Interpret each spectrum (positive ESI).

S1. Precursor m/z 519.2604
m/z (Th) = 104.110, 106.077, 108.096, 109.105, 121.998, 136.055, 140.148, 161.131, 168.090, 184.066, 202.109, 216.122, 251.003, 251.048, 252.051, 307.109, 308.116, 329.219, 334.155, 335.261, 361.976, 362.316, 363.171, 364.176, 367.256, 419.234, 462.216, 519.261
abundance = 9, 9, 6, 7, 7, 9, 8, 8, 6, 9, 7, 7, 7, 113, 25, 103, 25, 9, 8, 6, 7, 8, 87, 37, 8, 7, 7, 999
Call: Best ion formula, uncertain: C24H40N4NaO5S+. Another ion of the same compound would help confirm this. (p = 0.56). RT 422 s.
Annotated peaks: 136.055: C3H10N3OS+ | 202.109: C9H16NO4+ | 216.122: C8H19NNaO4+ | 362.316: C22H40N3O+ | 519.261: C24H40N4NaO5S+ precursor

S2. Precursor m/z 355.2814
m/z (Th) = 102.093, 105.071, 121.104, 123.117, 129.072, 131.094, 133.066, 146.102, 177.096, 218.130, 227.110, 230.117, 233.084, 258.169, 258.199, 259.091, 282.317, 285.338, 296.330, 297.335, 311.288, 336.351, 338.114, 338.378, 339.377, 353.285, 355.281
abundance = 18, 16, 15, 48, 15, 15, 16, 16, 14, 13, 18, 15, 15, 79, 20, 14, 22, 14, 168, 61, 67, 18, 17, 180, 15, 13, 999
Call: Fragments with one fitting formula: 123.117 C9H15+, 105.071 C8H9+, 102.093 C5H12NO+. RT 423 s.

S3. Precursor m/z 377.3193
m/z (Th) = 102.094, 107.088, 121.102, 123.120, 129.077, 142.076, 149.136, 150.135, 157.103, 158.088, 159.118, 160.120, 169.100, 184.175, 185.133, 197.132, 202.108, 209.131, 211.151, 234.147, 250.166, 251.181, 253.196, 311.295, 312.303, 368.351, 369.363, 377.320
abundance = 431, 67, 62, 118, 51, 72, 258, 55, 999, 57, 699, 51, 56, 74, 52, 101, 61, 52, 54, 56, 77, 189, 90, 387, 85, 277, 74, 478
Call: Best ion formula, uncertain: C28H41+. This scan alone may not settle the call. (p = 0.73). RT 432 s.
Annotated peaks: 121.102: C9H13+ | 157.103: C12H13+ | 159.118: C12H15+ | 185.133: C14H17+ | 251.181: C19H23+ | 253.196: C19H25+ | 377.320: C28H41+ precursor

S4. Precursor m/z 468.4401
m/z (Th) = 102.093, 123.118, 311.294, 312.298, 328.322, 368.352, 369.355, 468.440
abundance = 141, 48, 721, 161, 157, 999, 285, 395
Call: [M+H]+ of C29H57NO3; a weak lead is CCCCCCCCCCCCCCCCCC(=O)OCCN1C(C)(C)CC(O)CC1(C)C or something close to it. Likely class: Fatty Acyls. (p = 0.63). RT 435 s.
Annotated peaks: 123.118: C9H15+ | 311.294: C20H39O2+ | 328.322: C20H42NO2+ | 368.352: C23H46NO2+ | 468.440: C29H58NO3+ precursor
Possible structures for C29H57NO3 [M+H]+ (probability): CCCCCCCCCCCCCCCCCC(=O)OCCN1C(C)(C)CC(O)CC1(C)C: 63% | something else: 37%

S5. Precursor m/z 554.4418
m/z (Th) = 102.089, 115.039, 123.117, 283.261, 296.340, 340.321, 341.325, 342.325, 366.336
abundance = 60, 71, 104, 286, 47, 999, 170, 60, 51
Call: Composition C32H60NO6+; not identified further. Likely class: Fatty Acyls. This scan alone may not settle the call. (p = 0.94). RT 435 s.
Annotated peaks: 115.039: C5H7O3+ | 123.117: C9H15+ | 340.321: C21H42NO2+ | 366.336: C23H44NO2+

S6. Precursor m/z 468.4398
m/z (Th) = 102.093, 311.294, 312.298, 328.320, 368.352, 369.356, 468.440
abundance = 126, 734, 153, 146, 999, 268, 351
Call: [M+H]+ of C29H57NO3; a weak lead is CCCCCCCCCCCCCCCCCC(=O)OCCN1C(C)(C)CC(O)CC1(C)C or something close to it. Likely class: Fatty Acyls. (p = 0.63). RT 436 s.
Annotated peaks: 311.294: C20H39O2+ | 328.320: C20H42NO2+ | 368.352: C23H46NO2+ | 468.440: C29H58NO3+ precursor
Possible structures for C29H57NO3 [M+H]+ (probability): CCCCCCCCCCCCCCCCCC(=O)OCCN1C(C)(C)CC(O)CC1(C)C: 63% | something else: 37%

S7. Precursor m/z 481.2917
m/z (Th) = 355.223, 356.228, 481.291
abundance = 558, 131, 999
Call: Likely formula C28H42O5 ([M+Na]+, ion C28H42NaO5+). This scan alone may not settle the call. (p = 0.74). RT 437 s.
Annotated peaks: 355.223: C21H32NaO3+ | 481.291: C28H42NaO5+ precursor
Possible structures for C28H42O5 [M+Na]+ (probability): Chaxine B, CC(C)C(C)C=CC(C)C1CCC2C(=CC(=O)OC3(C)CCC(O)CC3=O)C(=O)CCC21C: 29% | something else: 71%

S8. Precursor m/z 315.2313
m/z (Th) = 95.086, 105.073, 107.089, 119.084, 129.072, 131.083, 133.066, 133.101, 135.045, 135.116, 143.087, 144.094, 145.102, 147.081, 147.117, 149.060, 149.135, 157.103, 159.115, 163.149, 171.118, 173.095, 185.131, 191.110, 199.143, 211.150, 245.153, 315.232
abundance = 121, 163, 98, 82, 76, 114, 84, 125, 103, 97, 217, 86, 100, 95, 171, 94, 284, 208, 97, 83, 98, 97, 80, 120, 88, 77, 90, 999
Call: Best ion formula, uncertain: C21H31O2+. RT 437 s.

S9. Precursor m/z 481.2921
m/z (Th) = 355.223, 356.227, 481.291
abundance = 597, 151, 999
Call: Best ion formula, uncertain: C28H42NaO5+. This scan alone may not settle the call. RT 439 s.

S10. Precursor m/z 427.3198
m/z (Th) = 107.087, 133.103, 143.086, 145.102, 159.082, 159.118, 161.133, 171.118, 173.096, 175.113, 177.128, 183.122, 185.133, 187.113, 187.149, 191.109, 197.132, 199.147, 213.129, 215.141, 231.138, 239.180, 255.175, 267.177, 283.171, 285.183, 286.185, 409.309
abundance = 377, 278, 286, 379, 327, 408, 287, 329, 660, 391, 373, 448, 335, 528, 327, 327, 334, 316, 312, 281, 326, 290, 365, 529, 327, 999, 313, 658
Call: Best ion formula, uncertain: C28H43O3+. (p = 0.63). RT 441 s.
Annotated peaks: 143.086: C11H11+ | 145.102: C11H13+ | 159.082: C11H11O+ | 159.118: C12H15+ | 161.133: C12H17+ | 171.118: C13H15+ | 173.096: C12H13O+ | 175.113: C12H15O+ | 177.128: C12H17O+ | 185.133: C14H17+ | 187.113: C13H15O+ | 187.149: C14H19+ | 213.129: C15H17O+ | 231.138: C15H19O2+ | 239.180: C18H23+ | 255.175: C18H23O+ | 267.177: C19H23O+ | 283.171: C19H23O2+ | 409.309: C28H41O2+ (loss of H2O)

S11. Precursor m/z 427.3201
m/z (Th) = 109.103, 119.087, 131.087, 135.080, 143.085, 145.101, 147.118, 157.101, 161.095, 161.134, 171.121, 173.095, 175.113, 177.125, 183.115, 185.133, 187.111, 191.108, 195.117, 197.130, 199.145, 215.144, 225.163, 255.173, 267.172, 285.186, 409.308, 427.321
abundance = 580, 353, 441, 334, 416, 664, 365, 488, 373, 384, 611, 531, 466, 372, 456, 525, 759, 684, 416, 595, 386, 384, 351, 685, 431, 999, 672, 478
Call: Best ion formula, uncertain: C28H43O3+. This scan alone may not settle the call. RT 442 s.

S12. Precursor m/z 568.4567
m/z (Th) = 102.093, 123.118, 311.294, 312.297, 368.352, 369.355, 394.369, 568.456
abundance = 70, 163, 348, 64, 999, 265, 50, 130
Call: Likely formula C33H61NO6 ([M+H]+, ion C33H62NO6+). (p = 0.85). RT 443 s.
Annotated peaks: 123.118: C9H15+ | 311.294: C20H39O2+ | 368.352: C23H46NO2+ | 394.369: C25H48NO2+ | 568.456: C33H62NO6+ precursor
Possible structures for C33H61NO6 [M+H]+ (probability): CCCCCCCCCCCCCCCCCC(=O)OCCN1C(C)(C)CC(OC(=O)CCC(=O)O)CC1(C)C (in silico): 21% | something else: 79%

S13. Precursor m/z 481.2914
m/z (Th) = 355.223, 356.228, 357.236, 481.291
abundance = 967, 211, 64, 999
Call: Likely formula C28H42O5 ([M+Na]+, ion C28H42NaO5+). Likely class: Prenol lipids. This scan alone may not settle the call. (p = 0.77). RT 445 s.
Annotated peaks: 355.223: C21H32NaO3+ | 481.291: C28H42NaO5+ precursor
Possible structures for C28H42O5 [M+Na]+ (probability): Chaxine B, CC(C)C(C)C=CC(C)C1CCC2C(=CC(=O)OC3(C)CCC(O)CC3=O)C(=O)CCC21C: 29% | CC(C)C(C)C=CC(C)C1CCC2C(=CC(=O)OC3CCC(C)(O)C(=O)C3)C(=O)CCC21C: 4% | something else: 67%

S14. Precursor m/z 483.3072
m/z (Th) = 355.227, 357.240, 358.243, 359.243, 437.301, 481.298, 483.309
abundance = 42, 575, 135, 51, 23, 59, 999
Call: Likely formula C28H44O5 ([M+Na]+, ion C28H44NaO5+). This scan alone may not settle the call. (p = 0.80). RT 449 s.
Annotated peaks: 357.240: C21H34NaO3+ | 437.301: C27H42NaO3+ (loss of CH2O2) | 483.309: C28H44NaO5+ precursor

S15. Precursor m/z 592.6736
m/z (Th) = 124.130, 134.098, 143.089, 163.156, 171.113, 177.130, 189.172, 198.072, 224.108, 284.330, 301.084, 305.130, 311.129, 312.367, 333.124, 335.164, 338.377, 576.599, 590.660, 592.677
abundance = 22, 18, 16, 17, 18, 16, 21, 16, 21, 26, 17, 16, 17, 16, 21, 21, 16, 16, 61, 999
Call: Composition C41H86N+; not identified further. This scan alone may not settle the call. RT 459 s.

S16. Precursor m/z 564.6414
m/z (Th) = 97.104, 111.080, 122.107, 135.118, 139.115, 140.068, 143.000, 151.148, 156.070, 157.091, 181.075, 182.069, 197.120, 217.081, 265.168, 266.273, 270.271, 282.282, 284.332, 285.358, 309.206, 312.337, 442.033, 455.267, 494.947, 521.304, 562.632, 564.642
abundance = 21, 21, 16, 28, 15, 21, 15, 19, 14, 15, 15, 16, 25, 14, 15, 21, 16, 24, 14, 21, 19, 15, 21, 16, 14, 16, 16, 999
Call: Best ion formula, uncertain: C39H82N+. This scan alone may not settle the call. RT 466 s.

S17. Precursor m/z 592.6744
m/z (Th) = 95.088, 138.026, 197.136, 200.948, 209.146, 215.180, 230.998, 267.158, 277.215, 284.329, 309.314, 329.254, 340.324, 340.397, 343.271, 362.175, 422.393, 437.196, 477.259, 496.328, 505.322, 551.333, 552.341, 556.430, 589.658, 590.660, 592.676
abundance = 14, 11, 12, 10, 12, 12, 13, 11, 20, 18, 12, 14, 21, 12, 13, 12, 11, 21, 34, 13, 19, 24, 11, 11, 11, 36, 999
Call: Best ion formula, uncertain: C41H86N+. RT 470 s.

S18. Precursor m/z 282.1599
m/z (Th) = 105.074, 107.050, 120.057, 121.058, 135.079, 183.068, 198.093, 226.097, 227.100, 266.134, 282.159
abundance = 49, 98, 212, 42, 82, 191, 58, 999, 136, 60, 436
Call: Composition C17H20N3O+; not identified further. This scan alone may not settle the call. RT 471 s.

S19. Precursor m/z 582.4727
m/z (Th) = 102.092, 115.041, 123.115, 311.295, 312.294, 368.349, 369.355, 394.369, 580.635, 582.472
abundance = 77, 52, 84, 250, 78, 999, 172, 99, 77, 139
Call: Best ion formula, uncertain: C34H64NO6+. This scan alone may not settle the call. RT 471 s.

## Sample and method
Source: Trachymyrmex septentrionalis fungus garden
Acquired on: maXis
Method: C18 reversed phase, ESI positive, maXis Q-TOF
Material: fungus garden
Extract: dichloromethane:methanol 2:1
Study: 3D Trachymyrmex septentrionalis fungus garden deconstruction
